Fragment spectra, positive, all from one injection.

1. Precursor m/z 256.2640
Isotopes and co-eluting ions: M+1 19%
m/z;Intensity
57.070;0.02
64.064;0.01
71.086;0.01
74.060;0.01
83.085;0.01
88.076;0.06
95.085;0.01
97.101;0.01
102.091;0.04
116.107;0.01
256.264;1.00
Likely Palmitamide, CCCCCCCCCCCCCCCC(N)=O or a close isomer (C16H33NO, [M+H]+). Confidence 0.87. It comes off at 1.1 min. CE 30.
Peak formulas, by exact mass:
  m/z 57.070 C4H9+
  m/z 71.086 C5H11+
  m/z 74.060 C3H8NO+
  m/z 83.085 C6H11+
  m/z 88.076 C4H10NO+
  m/z 95.085 C7H11+
  m/z 97.101 C7H13+
  m/z 102.091 C5H12NO+
  m/z 116.107 C6H14NO+
  m/z 256.264 precursor
Chance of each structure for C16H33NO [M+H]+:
  0.87 Palmitamide, CCCCCCCCCCCCCCCC(N)=O
  0.13 other

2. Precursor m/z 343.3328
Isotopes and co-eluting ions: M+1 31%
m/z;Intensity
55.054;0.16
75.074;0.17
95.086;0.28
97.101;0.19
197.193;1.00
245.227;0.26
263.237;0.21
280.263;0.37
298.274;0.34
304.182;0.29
Best ion formula, uncertain: C20H43N2O2+. Another ion of the same compound would help confirm this. Much of the strong signal is not assigned to this ion. It comes off at 1.1 min. CE 30.

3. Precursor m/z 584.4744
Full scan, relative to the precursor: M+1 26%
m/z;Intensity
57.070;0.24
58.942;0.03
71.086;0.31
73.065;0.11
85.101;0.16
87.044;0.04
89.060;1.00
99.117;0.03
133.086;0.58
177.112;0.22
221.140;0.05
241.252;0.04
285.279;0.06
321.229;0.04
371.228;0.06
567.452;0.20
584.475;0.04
Tentatively CCCCCCCCCCCCCCOCCOCCOCCOCCOCCOCCOCCOCCO or a related isomer (C30H62O9, [M+NH4]+). Likely class: Organooxygen compounds. Confidence 0.59. It comes off at 1.1 min. CE 30.
Peak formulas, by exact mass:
  m/z 57.070 C4H9+
  m/z 71.086 C5H11+
  m/z 73.065 C4H9O+
  m/z 85.101 C6H13+
  m/z 89.060 C4H9O2+
  m/z 133.086 C6H13O3+
  m/z 177.112 C8H17O4+
  m/z 285.279 C18H37O2+
  m/z 371.228 C16H35O9+
  m/z 584.475 precursor
Chance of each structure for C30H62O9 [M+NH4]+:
  0.59 CCCCCCCCCCCCCCOCCOCCOCCOCCOCCOCCOCCOCCO
  0.41 other

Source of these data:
Species: Homo sapiens
Instrument: Thermo Q Exactive Plus Orbitrap
Method: HILIC, positive mode
Time: time point 5
Material: jejunum lumen supernatant
This injection: factor: Time point 5
Title: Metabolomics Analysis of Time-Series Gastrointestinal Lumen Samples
